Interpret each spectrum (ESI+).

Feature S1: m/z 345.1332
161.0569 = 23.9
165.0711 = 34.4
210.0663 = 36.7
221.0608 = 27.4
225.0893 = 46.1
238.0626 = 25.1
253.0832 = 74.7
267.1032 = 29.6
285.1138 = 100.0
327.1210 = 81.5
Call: Losses from the precursor: C2H4O2 to 285.1138, C6H12O6 to 165.0711. RT 15.1 min.

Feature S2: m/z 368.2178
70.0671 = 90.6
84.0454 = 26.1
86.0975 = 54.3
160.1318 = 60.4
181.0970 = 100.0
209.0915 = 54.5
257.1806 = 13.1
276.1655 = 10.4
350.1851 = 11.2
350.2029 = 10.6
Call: By mass alone: 86.0975 C5H12N+, 84.0454 C4H6NO+. Possible markers: 86.0975 (leucine or isoleucine immonium), 84.0454 (glutamate or glutamine fragment). RT 15.1 min.

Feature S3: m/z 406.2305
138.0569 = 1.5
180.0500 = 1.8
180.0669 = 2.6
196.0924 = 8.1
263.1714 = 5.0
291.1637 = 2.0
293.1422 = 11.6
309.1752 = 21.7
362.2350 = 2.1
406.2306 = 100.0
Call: The ion is C19H33N3NaO5+. This ion alone may not settle the call. RT 15.1 min.

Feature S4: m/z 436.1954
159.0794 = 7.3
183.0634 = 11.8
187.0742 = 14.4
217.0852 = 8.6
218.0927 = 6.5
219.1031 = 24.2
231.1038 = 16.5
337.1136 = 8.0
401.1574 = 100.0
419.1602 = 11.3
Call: The ion is C22H30NO8+. This scan alone may not settle the call. RT 15.1 min.

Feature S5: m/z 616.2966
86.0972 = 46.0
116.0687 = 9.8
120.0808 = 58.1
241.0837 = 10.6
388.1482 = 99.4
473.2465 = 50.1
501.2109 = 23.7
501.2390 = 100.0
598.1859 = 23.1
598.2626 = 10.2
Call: C30H42N5O9+; most likely C30H41N5O9 as [M+H]+. No structure assigned. Likely class: Polypeptides. This scan alone may not settle the call. RT 15.1 min.
Assigned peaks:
m/z 86.0972 C5H12N+
m/z 120.0808 C8H10N+
m/z 241.0837 C10H13N2O5+
m/z 388.1482 C14H22N5O8+
m/z 473.2465 C29H33N2O4+
m/z 598.2626 C30H38N4O9+•

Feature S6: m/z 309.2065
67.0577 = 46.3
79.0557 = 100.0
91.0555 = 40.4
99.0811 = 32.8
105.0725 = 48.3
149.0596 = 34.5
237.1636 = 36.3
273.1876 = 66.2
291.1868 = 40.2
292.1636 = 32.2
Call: The ion is C18H29O4+. Some main peaks are unassigned, so the spectrum may be mixed. RT 15.1 min.

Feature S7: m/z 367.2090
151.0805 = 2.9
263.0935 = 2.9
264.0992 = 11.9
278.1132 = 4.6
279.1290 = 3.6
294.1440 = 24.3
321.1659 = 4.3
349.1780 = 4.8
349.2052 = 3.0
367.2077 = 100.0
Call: C18H32NaO6+; most likely C18H32O6 as [M+Na]+. No structure assigned. This ion alone may not settle the call. RT 15.1 min.
Assigned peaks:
m/z 321.1659 C16H26NaO5+ (C2H6O lost)
m/z 367.2077 precursor

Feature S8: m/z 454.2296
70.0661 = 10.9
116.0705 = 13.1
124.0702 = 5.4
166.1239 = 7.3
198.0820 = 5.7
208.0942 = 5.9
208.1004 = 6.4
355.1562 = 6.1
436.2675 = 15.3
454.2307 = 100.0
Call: By mass alone: 166.1239 C10H16NO+, 116.0705 C5H10NO2+, 70.0661 C4H8N+. Possible markers: 70.0661 (proline immonium). RT 15.1 min.

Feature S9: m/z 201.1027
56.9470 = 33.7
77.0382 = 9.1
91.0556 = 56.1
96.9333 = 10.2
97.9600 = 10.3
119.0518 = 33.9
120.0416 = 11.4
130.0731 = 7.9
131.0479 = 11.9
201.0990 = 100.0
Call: By mass alone: 91.0556 C7H7+, 77.0382 C6H5+. Possible markers: 91.0556 (benzyl or tropylium). RT 15.1 min.

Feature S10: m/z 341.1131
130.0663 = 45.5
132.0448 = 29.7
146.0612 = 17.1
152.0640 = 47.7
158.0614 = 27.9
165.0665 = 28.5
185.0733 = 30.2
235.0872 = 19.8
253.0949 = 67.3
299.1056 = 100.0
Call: Best ion formula, uncertain: C18H17N2O5+. RT 15.1 min.

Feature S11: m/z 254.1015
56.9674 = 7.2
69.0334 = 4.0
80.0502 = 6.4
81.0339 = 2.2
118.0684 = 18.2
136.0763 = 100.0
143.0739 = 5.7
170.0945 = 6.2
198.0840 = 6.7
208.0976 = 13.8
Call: Tentative formulas, best first: C12H16NO5+ (72% of fragment height). If right, neutral C12H15NO5, [M+H]+. If C12H16NO5+: main product ions: 208.0976 C11H14NO3+, 136.0763 C8H10NO+, 80.0502 C5H6N+. Losses from the precursor: CH2O2 to 208.0976. RT 15.1 min.

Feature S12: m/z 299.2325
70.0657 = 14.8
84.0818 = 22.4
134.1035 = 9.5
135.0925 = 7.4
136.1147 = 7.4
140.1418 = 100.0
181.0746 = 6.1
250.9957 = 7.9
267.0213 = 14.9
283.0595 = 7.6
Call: By mass alone: 84.0818 C5H10N+, 70.0657 C4H8N+. Possible markers: 84.0818 (lysine or pipecolate immonium). RT 15.1 min.

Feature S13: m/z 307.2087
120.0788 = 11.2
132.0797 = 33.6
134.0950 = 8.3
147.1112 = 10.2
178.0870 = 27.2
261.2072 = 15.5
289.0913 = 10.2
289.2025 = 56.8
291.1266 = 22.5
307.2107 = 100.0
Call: Best ion formula, uncertain: C18H28NO3+. The selected precursor is its M+1 isotope peak. RT 15.1 min.

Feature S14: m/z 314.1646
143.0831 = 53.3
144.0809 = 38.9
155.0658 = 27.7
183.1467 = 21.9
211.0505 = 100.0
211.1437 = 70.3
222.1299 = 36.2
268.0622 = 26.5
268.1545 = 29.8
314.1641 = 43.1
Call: By mass alone: 144.0809 C10H10N+. RT 15.1 min.

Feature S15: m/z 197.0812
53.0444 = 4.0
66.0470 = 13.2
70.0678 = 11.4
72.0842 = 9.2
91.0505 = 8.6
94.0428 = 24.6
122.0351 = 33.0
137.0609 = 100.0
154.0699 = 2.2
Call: Best ion formula, uncertain: C10H13O4+. This ion alone may not settle the call. RT 15.1 min.
Assigned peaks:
m/z 137.0609 C8H9O2+ (C2H4O2 lost)

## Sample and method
Source given for the study: vinegar
Instrument: Agilent 5977B,  TripleTOF5600
Material: commercial vinegar
Project: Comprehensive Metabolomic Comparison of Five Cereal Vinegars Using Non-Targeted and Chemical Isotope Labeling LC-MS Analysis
Tags: GC-MS, LC-MS
